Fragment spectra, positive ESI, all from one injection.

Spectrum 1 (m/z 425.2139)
125.021;98 C4H6NaO3+
147.078;75 C8H12NaO+
207.099;75 C10H16NaO3+
209.078;1000 C9H14NaO4+
231.135;122 C13H20NaO2+ (loss of C7H14O6)
245.115;591 C13H18NaO3+ (loss of C7H16O5)
259.130;87 C14H20NaO3+ (loss of C6H14O5)
277.141;417 C14H22NaO4+ (loss of C6H12O4)
293.136;257 C14H22NaO5+ (loss of C6H12O3)
329.208;94
331.186;91
375.176;84
391.210;128
393.188;347 C19H30NaO7+ (loss of CH4O)
Call: Ion formula probably C20H34NaO8+. The call may need more than this one scan. Retention time: 3.0 min.

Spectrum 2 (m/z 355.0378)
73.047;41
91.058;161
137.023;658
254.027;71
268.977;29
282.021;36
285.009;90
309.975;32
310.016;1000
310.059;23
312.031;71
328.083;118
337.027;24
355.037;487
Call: Losses from the precursor: CH3NO to 310.016. Tentative formulas, best first: C17H11N2O5S+ (63% of fragment height). The first would be C17H10N2O5S as [M+H]+. Under C17H11N2O5S+: assigned ions: 254.027 C14H8NO2S+, 137.023 C7H5O3+. Retention time: 3.0 min.

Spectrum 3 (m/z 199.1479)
69.070;113 C5H9+ (loss of C10H10)
74.097;1000
83.086;74 C6H11+ (loss of C9H8)
93.070;95 C7H9+ (loss of C8H10)
100.076;292
105.070;123 C8H9+ (loss of C7H10)
107.086;73 C8H11+ (loss of C7H8)
119.086;79 C9H11+ (loss of C6H8)
129.070;94 C10H9+ (loss of C5H10)
131.085;108 C10H11+ (loss of C5H8)
143.085;327 C11H11+ (loss of C4H8)
157.101;460 C12H13+ (loss of C3H6)
171.117;191 C13H15+ (loss of C2H4)
199.148;831 precursor
Call: Ion formula probably C15H19+. Retention time: 3.0 min.

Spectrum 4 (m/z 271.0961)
105.034;126 C7H5O+ (loss of C9H10O3)
137.023;111 C7H5O3+ (loss of C9H10O)
165.070;153 C13H9+ (loss of C3H6O4)
193.047;166
193.067;154
194.073;79
210.067;187 C14H10O2+•
219.793;139
221.060;212 C15H9O2+ (loss of CH6O2)
225.091;411 C15H13O2+ (loss of CH2O2)
238.063;153 C15H10O3+•
253.086;1000 C16H13O3+ (loss of H2O)
256.036;382
271.095;179 precursor
Call: C16H15O4+; most likely C16H14O4 as [M+H]+. No structure assigned. Retention time: 3.0 min.

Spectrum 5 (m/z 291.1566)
79.055;52 C6H7+
81.070;93 C6H9+
91.054;74 C7H7+
93.070;61 C7H9+ (loss of C8H15NaO4)
107.085;84 C8H11+ (loss of C7H13NaO4)
141.127;139 C9H17O+ (loss of C6H7NaO3)
224.240;99
231.138;59 C15H19O2+ (loss of H5NaO2)
243.135;131 C14H20NaO2+ (loss of CH4O2)
245.123;59
246.130;69
273.146;341 C15H22NaO3+ (loss of H2O)
274.154;322 C15H23NaO3+•
291.157;1000 precursor
Call: Ion formula probably C15H24NaO4+. Retention time: 3.0 min.

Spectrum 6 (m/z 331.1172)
73.882;20
105.996;24
165.054;764 C9H9O3+ (loss of C9H10O3)
193.050;138 C10H9O4+ (loss of C8H10O2)
243.101;36
253.085;556 C16H13O3+ (loss of C2H6O3)
267.101;119 C17H15O3+ (loss of CH2O2 + H2O)
269.116;35
271.064;46
271.096;399
273.074;152
313.106;1000
316.054;34
331.118;122 precursor
Call: Composition C18H19O6+; not identified further. Retention time: 3.0 min.

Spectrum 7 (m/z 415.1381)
71.050;20
85.065;29
113.060;94 C6H9O2+
119.085;57 C9H11+
137.023;24
176.128;34
219.228;64
225.055;25
253.049;63
270.052;142 C15H10O5+•
285.075;1000 C16H13O5+ (loss of C6H10O3)
300.063;56
301.071;122 C16H13O6+ (loss of C6H10O2)
Call: C22H23O8+; most likely C22H22O8 as [M+H]+. No structure assigned. Retention time: 3.1 min.

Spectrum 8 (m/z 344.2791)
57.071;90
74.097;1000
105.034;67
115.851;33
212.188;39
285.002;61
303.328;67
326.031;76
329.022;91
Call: Tentative formulas, best first: C19H38NO4+ (42% of fragment height). Under C19H38NO4+: main product ions: 105.034 C7H5O+, 74.097 C4H12N+, 57.071 C4H9+. Retention time: 3.1 min.

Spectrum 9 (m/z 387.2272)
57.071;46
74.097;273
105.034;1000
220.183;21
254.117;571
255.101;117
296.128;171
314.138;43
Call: Tentative formulas, best first: C22H31N2O4+ (68% of fragment height). The first would be C22H30N2O4 as [M+H]+. Under C22H31N2O4+: assigned ions: 314.138 C18H20NO4+, 255.101 C16H15O3+, 254.117 C16H16NO2+, 105.034 C7H5O+, 74.097 C4H12N+, 57.071 C4H9+. Retention time: 3.1 min.

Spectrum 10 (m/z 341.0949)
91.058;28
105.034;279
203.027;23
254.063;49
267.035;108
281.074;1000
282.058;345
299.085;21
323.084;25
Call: Losses from the precursor: C2H4O2 to 281.074. Tentative formulas, best first: C18H17N2O3S+ (87% of fragment height). The first would be C18H16N2O3S as [M+H]+. Under C18H17N2O3S+: fragment formulas: 282.058 C16H12NO2S+, 281.074 C16H13N2OS+, 254.063 C15H12NOS+, 105.034 C7H5O+. Retention time: 3.1 min.

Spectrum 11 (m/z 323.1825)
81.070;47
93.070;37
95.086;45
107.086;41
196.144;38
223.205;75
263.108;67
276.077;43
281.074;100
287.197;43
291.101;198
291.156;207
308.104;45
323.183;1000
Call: Losses from the precursor: CH4O to 291.156. Low-mass fragments fit 95.086 C7H11+, 93.070 C7H9+, 81.070 C6H9+. Retention time: 3.2 min.

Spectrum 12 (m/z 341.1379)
137.060;1000 C8H9O2+
175.075;204 C11H11O2+ (loss of C9H10O3)
187.075;447 C12H11O2+ (loss of C8H10O3)
189.091;179 C12H13O2+ (loss of C8H8O3)
211.075;171 C14H11O2+ (loss of C6H10O3)
217.085;169 C13H13O3+ (loss of C7H8O2)
239.070;195 C15H11O3+ (loss of C5H10O2)
248.083;160 C17H12O2+•
263.106;280 C18H15O2+ (loss of C2H6O3)
270.088;377 C16H14O4+•
271.096;403 C16H15O4+ (loss of C4H6O)
279.101;170 C18H15O3+ (loss of C2H6O2)
291.101;731 C19H15O3+ (loss of CH6O2)
323.127;271 C20H19O4+ (loss of H2O)
Call: Likely pinoresinol, COc1cc(C2OCC3C(c4ccc(O)c(OC)c4)OCC23)ccc1O (C20H22O6, [M+H-H2O]+). Retention time: 3.2 min.
Chance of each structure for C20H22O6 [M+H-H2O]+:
- pinoresinol, COc1cc(C2OCC3C(c4ccc(O)c(OC)c4)OCC23)ccc1O 71%
- COc1cc(C2c3cc(O)c(OC)cc3CC3C(O)OCC23)ccc1O 8%
- COc1cc(C2c3cc(O)c(OC)cc3C(O)C3COCC23)ccc1O 7%
- not listed 14%

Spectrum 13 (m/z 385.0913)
137.023;48 C7H5O3+
253.050;41 C15H9O4+ (loss of C5H8O4)
255.065;128 C15H11O4+ (loss of C5H6O4)
269.045;47 C15H9O5+ (loss of C5H8O3)
270.052;390 C15H10O5+•
271.060;1000 C15H11O5+ (loss of C5H6O3)
281.044;55 C16H9O5+ (loss of C4H8O3)
295.060;162 C17H11O5+ (loss of C3H6O3)
309.075;39
323.054;130
325.070;237
337.070;52
367.081;75 C20H15O7+ (loss of H2O)
385.091;688 precursor
Call: C20H17O8+; most likely C20H16O8 as [M+H]+. No structure assigned. Retention time: 3.2 min.

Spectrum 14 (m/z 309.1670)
85.065;76 C5H9O+
93.070;62 C7H9+
97.065;82 C6H9O+
105.070;58 C8H9+
123.081;63 C8H11O+ (loss of C7H15NaO4)
164.080;95
193.083;107 C9H14NaO3+ (loss of C6H12O2)
256.142;83
259.131;713
273.148;57
277.141;1000 C14H22NaO4+ (loss of CH4O)
291.102;98
303.336;77
309.166;169 precursor
Call: Ion formula probably C15H26NaO5+. This ion alone may not settle the call. Retention time: 3.2 min.

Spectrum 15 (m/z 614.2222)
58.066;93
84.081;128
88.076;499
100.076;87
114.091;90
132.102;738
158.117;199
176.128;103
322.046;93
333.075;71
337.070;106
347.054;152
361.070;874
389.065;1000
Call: C31H36NO12+; most likely C31H35NO12 as [M+H]+. No structure assigned. Retention time: 3.2 min.

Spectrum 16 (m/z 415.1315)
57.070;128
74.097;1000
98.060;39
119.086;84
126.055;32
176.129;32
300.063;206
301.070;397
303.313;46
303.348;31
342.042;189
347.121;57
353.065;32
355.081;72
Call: Low-mass fragments fit 119.086 C9H11+, 74.097 C4H12N+. Retention time: 3.3 min.

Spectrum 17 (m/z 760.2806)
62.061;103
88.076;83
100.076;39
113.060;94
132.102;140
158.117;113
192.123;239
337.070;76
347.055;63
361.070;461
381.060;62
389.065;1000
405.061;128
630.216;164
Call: Low-mass fragments fit 158.117 C8H16NO2+, 132.102 C6H14NO2+, 113.060 C6H9O2+, 88.076 C4H10NO+. Retention time: 3.3 min.

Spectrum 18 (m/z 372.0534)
164.017;18 C8H6NOS+
165.024;16
270.076;19 C15H12NO4+ (loss of C3H2O2S)
285.022;22 C15H9O4S+ (loss of C3H5NO2)
297.063;73 C16H11NO5+•
298.070;26
299.078;76
302.048;25 C15H12NO4S+ (loss of C3H2O2)
313.016;142 C16H9O5S+ (loss of C2H5NO)
315.019;23
316.064;29 C16H14NO4S+ (loss of C2O2)
330.043;172 C16H12NO5S+ (loss of C2H2O)
357.029;32
372.053;1000 precursor
Call: C18H14NO6S+; most likely C18H13NO6S as [M+H]+. No structure assigned. Retention time: 3.3 min.

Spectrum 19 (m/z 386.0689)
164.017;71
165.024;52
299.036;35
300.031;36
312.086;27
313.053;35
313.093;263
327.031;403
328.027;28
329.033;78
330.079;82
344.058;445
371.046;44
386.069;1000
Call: Reads as iron adduct ion (FeC18H20NO5+). Retention time: 3.3 min.

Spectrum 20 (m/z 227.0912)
109.065;52 C7H9O+ (loss of C4H6O4)
123.080;55 C8H11O+ (loss of C3H4O4)
137.059;46 C8H9O2+ (loss of C3H6O3)
139.075;43 C8H11O2+ (loss of C3H4O3)
152.047;38
152.083;212 C9H12O2+•
153.054;272 C8H9O3+ (loss of C3H6O2)
168.078;747 C9H12O3+•
181.049;58 C9H9O4+ (loss of C2H6O)
183.101;96 C10H15O3+ (loss of CO2)
195.065;1000 C10H11O4+ (loss of CH4O)
212.068;196 C10H12O5+•
219.059;63
219.085;42
Call: Likely Methyl 3,4,5-trimethoxybenzoate, COC(=O)c1cc(OC)c(OC)c(OC)c1 (C11H14O5, [M+H]+). Retention time: 3.4 min.
Chance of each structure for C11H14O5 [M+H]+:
- Methyl 3,4,5-trimethoxybenzoate, COC(=O)c1cc(OC)c(OC)c(OC)c1 71%
- COC=C1C=C(OC)C(OC)=C1C(=O)OC 5%
- not listed 24%

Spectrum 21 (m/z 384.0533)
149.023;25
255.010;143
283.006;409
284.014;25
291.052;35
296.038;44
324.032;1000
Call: Losses from the precursor: C2H4O2 to 324.032, C5H7NO3 to 255.010. Retention time: 3.5 min.

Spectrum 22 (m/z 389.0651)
287.070;36
291.065;27
315.065;107 C20H11O4+ (loss of C2H2O3)
319.060;232 C19H11O5+ (loss of C3H2O2)
333.075;193 C20H13O5+ (loss of C2O2)
343.060;145 C21H11O5+ (loss of CH2O2)
347.055;281 C20H11O6+ (loss of C2H2O)
361.070;1000 C21H13O6+ (loss of CO)
389.065;212 precursor
Call: C22H13O7+; most likely C22H12O7 as [M+H]+. No structure assigned. Retention time: 3.5 min.

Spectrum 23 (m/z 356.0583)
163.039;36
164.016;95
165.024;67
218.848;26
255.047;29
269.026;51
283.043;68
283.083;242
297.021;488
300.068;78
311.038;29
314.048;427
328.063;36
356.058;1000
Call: Losses from the precursor: C2H2O to 314.048. Tentative formulas, best first: C18H14NO5S+ (84% of fragment height). The first would be C18H13NO5S as [M+H]+. Under C18H14NO5S+: peaks explained: 314.048 C16H12NO4S+, 311.038 C17H11O4S+, 300.068 C16H14NO3S+, 297.021 C16H9O4S+, 283.043 C16H11O3S+, 269.026 C15H9O3S+, 255.047 C15H11O2S+, 164.016 C8H6NOS+, 163.039 C9H7O3+. Retention time: 3.5 min.

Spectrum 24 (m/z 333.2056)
57.071;706 C4H9+
71.086;522 C5H11+
85.102;305 C6H13+
89.060;611
93.070;221 C7H9+
107.086;438 C8H11+
119.086;267 C9H11+
123.081;205 C8H11O+
151.096;199 C6H15O4+ (loss of C14H14)
163.112;215 C11H15O+ (loss of C9H14O3)
167.033;357 C8H7O4+ (loss of C12H22)
303.064;212
305.080;205
318.088;1000
Call: C20H29O4+; most likely C20H28O4 as [M+H]+. No structure assigned. Retention time: 3.6 min.

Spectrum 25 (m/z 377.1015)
57.071;189
71.086;185
85.102;97
89.060;329
133.086;85
303.065;242 C19H11O4+ (loss of C3H6O2)
304.072;140 C19H12O4+•
305.079;184
305.117;57 C20H17O3+ (loss of C2O3)
317.080;73
318.088;1000 C20H14O4+•
333.112;713 C21H17O4+ (loss of CO2)
345.075;263 C21H13O5+ (loss of CH4O)
377.103;72 precursor
Call: C22H17O6+; most likely C22H16O6 as [M+H]+. No structure assigned. Retention time: 3.6 min.
Chance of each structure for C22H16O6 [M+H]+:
- Bis(anhydro)aklavinone, CCc1ccc2c(O)c3c(cc2c1C(=O)OC)C(=O)c1cccc(O)c1C3=O 28%
- CCc1cc(O)c2cc3c(cc2c1C(=O)OC)C(=O)c1cccc(O)c1C3=O (in silico) 3%
- not listed 69%

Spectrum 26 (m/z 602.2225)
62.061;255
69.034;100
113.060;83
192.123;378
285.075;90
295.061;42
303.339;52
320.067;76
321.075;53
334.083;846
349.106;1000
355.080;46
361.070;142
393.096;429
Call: C30H36NO12+; most likely C30H35NO12 as [M+H]+. No structure assigned. Retention time: 3.6 min.

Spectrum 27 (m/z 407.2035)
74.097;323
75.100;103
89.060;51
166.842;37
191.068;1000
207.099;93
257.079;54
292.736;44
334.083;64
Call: Low-mass fragments fit 89.060 C4H9O2+, 74.097 C4H12N+. Retention time: 3.6 min.

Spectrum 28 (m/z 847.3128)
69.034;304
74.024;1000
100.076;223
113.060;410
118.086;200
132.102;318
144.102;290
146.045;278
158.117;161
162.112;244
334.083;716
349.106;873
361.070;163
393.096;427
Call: Low-mass fragments fit 162.112 C7H16NO3+, 158.117 C8H16NO2+, 146.045 C5H8NO4+, 144.102 C7H14NO2+, 132.102 C6H14NO2+, 118.086 C5H12NO2+, 113.060 C6H9O2+, 100.076 C5H10NO+, 74.024 C2H4NO2+. Retention time: 3.7 min.

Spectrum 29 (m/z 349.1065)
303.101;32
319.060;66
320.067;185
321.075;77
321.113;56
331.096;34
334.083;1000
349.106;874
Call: Composition C21H17O5+; not identified further. May be an in-source fragment. Retention time: 3.7 min.

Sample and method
Organism or sample type: Streptomyces sp.
MS platform: Q Exactive HF
Data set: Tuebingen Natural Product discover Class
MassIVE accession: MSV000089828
